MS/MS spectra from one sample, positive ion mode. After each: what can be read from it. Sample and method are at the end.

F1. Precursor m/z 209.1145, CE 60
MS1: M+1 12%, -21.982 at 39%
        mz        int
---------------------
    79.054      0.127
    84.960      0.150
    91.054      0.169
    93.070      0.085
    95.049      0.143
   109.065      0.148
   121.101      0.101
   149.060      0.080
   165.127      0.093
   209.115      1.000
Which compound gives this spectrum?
C10H18NaO3+; most likely C10H18O3 as [M+Na]+. No structure assigned. Confidence 0.72. RT = 4.6 min.
Structure candidates for C10H18O3 [M+Na]+, most likely first: Epomediol, CC1(C)OC2(C)C(O)CC1CC2O, p=0.13; other, p=0.87
Fragment ions: 209.115 = C10H18NaO3+ precursor; 121.101 = C9H13+ (CH5NaO3 lost); 109.065 = C7H9O+; 95.049 = C6H7O+; 93.070 = C7H9+; 91.054 = C7H7+; 79.054 = C6H7+

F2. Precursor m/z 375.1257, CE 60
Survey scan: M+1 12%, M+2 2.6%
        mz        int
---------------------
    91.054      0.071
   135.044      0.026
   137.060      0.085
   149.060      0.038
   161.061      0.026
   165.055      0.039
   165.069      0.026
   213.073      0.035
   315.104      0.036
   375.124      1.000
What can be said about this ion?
C14H24NaO10+; most likely C14H24O10 as [M+Na]+. No structure assigned. This scan alone may not settle the call. Confidence 0.92. RT = 4.6 min.
Fragment ions: 375.124 = C14H24NaO10+ precursor; 315.104 = C12H20NaO8+ (C2H4O2 lost); 213.073 = C8H14NaO5+; 165.069 = C13H9+; 165.055 = C9H9O3+; 161.061 = C10H9O2+; 149.060 = C9H9O2+; 137.060 = C8H9O2+; 135.044 = C8H7O2+; 91.054 = C7H7+

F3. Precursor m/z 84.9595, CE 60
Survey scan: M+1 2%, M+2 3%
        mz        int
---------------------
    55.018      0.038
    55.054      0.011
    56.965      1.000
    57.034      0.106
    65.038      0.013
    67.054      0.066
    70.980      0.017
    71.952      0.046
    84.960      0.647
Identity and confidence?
Likely inorganic or metal-containing ion. Confidence 0.80. RT = 4.6 min

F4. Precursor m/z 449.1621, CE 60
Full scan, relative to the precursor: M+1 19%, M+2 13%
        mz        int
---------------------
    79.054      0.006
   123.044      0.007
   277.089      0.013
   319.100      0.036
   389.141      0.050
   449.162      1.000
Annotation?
C17H30NaO12+; most likely C17H30O12 as [M+Na]+. No structure assigned. Confidence 0.78. RT = 4.6 min.
Fragment ions: 449.162 = C17H30NaO12+ precursor; 389.141 = C15H26NaO10+ (C2H4O2 lost); 319.100 = C11H20NaO9+; 277.089 = C9H18NaO8+; 123.044 = C7H7O2+; 79.054 = C6H7+

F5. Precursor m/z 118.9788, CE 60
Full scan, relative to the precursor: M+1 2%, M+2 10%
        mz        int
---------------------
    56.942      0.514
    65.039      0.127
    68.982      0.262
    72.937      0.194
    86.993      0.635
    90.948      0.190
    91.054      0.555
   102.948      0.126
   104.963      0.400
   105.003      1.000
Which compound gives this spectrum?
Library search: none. Formula: undetermined. Losses from the precursor: C2H4 to 90.948, C2H6O to 72.937. RT = 4.6 min

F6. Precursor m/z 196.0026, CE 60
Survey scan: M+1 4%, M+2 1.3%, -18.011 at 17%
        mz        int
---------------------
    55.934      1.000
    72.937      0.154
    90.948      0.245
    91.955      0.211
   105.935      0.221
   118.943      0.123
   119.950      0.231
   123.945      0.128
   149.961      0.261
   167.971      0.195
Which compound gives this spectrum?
Likely inorganic or metal-containing ion. Confidence 0.80. RT = 4.6 min

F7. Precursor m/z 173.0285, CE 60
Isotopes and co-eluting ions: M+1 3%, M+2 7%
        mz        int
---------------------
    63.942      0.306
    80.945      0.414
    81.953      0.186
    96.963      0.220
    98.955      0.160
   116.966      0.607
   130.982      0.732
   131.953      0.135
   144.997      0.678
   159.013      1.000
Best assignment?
Likely inorganic or metal-containing ion. Confidence 0.80. RT = 4.6 min

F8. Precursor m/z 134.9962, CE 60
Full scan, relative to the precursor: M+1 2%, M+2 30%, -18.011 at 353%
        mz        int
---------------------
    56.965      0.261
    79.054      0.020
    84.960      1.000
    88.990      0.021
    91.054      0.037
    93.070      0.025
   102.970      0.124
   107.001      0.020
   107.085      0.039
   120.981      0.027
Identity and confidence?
Reads as calcium adduct ion (CaC2H7O4+). Confidence 0.78. RT = 4.6 min

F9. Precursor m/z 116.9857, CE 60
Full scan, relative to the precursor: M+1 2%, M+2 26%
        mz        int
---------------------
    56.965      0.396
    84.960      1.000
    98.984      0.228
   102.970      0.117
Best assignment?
Likely inorganic or metal-containing ion. Confidence 0.80. RT = 4.7 min

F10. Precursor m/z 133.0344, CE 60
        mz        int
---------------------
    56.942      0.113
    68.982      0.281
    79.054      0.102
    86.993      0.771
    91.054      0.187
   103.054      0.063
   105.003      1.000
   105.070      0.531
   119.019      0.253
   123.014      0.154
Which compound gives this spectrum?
Reads as magnesium adduct ion (MgC3H9O4+). Confidence 0.97. The spectrum may be mixed. RT = 4.7 min

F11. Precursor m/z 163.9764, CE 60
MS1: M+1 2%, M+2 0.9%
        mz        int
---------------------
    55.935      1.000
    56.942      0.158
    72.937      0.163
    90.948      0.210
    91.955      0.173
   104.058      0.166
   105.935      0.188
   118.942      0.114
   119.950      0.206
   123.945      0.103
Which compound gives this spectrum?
Likely inorganic or metal-containing ion. Confidence 0.80. RT = 4.7 min

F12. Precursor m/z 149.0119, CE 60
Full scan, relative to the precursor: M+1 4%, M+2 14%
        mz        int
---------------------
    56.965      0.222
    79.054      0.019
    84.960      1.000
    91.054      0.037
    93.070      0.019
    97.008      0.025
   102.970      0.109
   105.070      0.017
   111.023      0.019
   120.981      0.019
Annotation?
Reads as calcium adduct ion (CaC3H9O4+). Confidence 0.96. RT = 4.7 min

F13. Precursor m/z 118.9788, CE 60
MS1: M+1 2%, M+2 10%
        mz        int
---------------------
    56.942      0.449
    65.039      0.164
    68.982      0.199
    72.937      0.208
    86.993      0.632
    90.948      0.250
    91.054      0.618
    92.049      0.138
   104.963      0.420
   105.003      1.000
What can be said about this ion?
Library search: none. Formula: undetermined. Losses from the precursor: C2H4 to 90.948, C2H6O to 72.937. RT = 4.8 min

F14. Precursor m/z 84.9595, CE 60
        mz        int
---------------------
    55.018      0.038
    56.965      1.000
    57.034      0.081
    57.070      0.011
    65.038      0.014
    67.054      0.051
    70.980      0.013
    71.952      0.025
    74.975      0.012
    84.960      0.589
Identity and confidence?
Likely inorganic or metal-containing ion. Confidence 0.80. RT = 4.8 min

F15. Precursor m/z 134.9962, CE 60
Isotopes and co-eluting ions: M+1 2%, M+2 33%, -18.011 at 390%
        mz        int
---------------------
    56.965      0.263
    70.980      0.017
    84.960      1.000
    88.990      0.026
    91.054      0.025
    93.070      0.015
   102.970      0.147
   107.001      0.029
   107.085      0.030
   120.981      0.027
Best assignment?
Reads as calcium adduct ion (CaC2H7O4+). Confidence 0.78. RT = 4.8 min

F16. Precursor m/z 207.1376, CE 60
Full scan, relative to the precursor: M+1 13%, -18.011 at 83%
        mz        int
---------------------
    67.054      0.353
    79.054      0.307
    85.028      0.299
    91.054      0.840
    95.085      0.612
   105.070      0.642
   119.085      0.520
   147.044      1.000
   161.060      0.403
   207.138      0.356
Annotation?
Composition C13H19O2+; not identified further. Confidence 1.00. RT = 4.8 min.
Fragment ions: 207.138 = C13H19O2+ precursor; 119.085 = C9H11+ (C4H8O2 lost); 105.070 = C8H9+; 95.085 = C7H11+; 91.054 = C7H7+; 85.028 = C4H5O2+; 79.054 = C6H7+; 67.054 = C5H7+

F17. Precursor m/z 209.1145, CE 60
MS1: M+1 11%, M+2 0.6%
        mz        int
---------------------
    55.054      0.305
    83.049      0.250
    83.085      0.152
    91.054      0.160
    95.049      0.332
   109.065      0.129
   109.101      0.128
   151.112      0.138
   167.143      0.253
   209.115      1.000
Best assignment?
C10H18NaO3+; most likely C10H18O3 as [M+Na]+. No structure assigned. Confidence 0.72. RT = 4.8 min.
Fragment ions: 209.115 = C10H18NaO3+ precursor; 151.112 = C10H15O+ (H3NaO2 lost); 109.101 = C8H13+; 109.065 = C7H9O+; 95.049 = C6H7O+; 91.054 = C7H7+; 83.085 = C6H11+; 83.049 = C5H7O+; 55.054 = C4H7+

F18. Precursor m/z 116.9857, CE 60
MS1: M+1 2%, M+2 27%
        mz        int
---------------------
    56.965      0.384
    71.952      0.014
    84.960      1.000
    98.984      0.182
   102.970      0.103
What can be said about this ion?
Likely inorganic or metal-containing ion. Confidence 0.80. RT = 4.8 min

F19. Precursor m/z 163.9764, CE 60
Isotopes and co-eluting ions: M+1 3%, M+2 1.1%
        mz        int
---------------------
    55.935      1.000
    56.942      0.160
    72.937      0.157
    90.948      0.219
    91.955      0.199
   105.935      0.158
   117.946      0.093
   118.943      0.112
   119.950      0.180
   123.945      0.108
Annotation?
Likely inorganic or metal-containing ion. Confidence 0.80. RT = 4.8 min

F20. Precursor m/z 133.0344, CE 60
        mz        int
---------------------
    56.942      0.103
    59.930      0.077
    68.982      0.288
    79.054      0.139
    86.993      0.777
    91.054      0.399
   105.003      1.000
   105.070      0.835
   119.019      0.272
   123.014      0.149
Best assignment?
Reads as magnesium adduct ion (MgC3H9O4+). Confidence 0.97. The spectrum may be mixed. RT = 4.8 min

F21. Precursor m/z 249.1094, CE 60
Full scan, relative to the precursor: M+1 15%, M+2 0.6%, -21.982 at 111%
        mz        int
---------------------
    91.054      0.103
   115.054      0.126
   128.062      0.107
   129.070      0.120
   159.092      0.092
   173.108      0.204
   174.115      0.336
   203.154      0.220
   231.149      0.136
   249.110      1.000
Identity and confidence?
Composition C12H18NaO4+; not identified further. Another ion of the same compound would help confirm this. RT = 4.9 min

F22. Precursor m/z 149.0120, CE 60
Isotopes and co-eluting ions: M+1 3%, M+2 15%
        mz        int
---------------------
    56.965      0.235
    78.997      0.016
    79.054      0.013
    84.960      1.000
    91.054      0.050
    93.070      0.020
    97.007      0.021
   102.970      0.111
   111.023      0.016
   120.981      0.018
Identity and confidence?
Reads as calcium adduct ion (CaC3H9O4+). Confidence 0.96. RT = 4.9 min

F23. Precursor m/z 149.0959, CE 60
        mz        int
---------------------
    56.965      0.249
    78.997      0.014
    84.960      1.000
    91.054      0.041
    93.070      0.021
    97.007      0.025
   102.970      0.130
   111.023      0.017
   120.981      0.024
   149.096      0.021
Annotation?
Best ion formula, uncertain: C10H13O+. Much of the strong signal is not assigned to this ion. The spectrum may be mixed. RT = 4.9 min

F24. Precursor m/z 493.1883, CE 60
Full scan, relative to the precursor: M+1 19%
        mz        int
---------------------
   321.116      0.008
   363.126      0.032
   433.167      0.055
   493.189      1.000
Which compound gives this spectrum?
C19H34NaO13+; most likely C19H34O13 as [M+Na]+. No structure assigned. Confidence 0.83. RT = 4.9 min.
Fragment ions: 493.189 = C19H34NaO13+ precursor; 433.167 = C17H30NaO11+ (C2H4O2 lost); 363.126 = C13H24NaO10+; 321.116 = C11H22NaO9+

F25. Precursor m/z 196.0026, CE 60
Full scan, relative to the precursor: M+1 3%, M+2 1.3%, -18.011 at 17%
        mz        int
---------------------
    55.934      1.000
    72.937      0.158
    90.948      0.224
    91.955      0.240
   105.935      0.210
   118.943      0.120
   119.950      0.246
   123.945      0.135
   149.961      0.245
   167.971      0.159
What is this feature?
Likely inorganic or metal-containing ion. Confidence 0.80. RT = 4.9 min

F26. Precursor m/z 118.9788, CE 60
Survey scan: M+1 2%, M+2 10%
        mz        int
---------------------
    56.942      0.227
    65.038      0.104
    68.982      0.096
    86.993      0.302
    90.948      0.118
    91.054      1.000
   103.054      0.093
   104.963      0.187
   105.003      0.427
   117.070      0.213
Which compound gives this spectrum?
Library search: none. Formula: undetermined. Losses from the precursor: C2H4 to 90.948. RT = 4.9 min

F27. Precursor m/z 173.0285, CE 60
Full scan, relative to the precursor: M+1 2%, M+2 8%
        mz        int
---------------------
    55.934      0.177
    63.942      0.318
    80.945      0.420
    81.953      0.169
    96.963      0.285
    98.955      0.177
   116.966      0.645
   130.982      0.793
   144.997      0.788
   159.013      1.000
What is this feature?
Likely inorganic or metal-containing ion. Confidence 0.80. RT = 4.9 min

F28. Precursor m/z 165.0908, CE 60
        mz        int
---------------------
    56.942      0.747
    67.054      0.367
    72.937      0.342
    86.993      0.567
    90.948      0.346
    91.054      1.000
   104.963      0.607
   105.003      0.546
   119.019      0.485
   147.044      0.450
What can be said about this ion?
Best ion formula, uncertain: C10H13O2+. May be an in-source fragment. Much of the strong signal is not assigned to this ion. The spectrum may be mixed. RT = 4.9 min

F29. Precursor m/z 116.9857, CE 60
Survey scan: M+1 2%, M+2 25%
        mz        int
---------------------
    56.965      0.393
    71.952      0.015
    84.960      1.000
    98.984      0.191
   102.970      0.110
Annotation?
Likely inorganic or metal-containing ion. Confidence 0.80. RT = 5.0 min

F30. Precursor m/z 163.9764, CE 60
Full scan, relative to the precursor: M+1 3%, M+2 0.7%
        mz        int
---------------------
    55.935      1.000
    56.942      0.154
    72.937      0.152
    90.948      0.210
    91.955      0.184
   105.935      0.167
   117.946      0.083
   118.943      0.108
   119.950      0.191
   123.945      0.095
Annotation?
Likely inorganic or metal-containing ion. Confidence 0.80. RT = 5.0 min

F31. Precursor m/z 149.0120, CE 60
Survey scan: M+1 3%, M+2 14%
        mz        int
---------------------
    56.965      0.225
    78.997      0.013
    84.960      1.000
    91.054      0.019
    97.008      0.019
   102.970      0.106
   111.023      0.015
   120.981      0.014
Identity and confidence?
Reads as calcium adduct ion (CaC3H9O4+). Confidence 0.96. RT = 5.0 min

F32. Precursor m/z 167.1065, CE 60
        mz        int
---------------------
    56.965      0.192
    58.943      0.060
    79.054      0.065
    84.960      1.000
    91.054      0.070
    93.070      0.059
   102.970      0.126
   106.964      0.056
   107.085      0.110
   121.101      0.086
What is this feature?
C10H15O2+; most likely C10H14O2 as [M+H]+. No structure assigned. Much of the strong signal is not assigned to this ion. The spectrum may be mixed. RT = 5.0 min

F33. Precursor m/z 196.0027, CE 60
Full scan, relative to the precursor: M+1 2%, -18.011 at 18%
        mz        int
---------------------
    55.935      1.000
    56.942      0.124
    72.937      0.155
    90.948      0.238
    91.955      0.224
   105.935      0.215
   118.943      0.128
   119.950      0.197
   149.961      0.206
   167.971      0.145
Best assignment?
Likely inorganic or metal-containing ion. Confidence 0.80. RT = 5.1 min

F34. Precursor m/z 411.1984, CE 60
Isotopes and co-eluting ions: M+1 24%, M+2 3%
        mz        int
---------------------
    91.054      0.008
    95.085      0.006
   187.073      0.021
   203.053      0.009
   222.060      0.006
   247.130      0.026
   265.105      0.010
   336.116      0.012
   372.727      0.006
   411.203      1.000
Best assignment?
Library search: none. Formula: undetermined. Fragments with one fitting formula: 95.085 C7H11+, 91.054 C7H7+. RT = 5.1 min

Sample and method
Mass spectrometer: Thermo Q Exactive Orbitrap
Method: positive mode
Run type: pooled QC
Sample: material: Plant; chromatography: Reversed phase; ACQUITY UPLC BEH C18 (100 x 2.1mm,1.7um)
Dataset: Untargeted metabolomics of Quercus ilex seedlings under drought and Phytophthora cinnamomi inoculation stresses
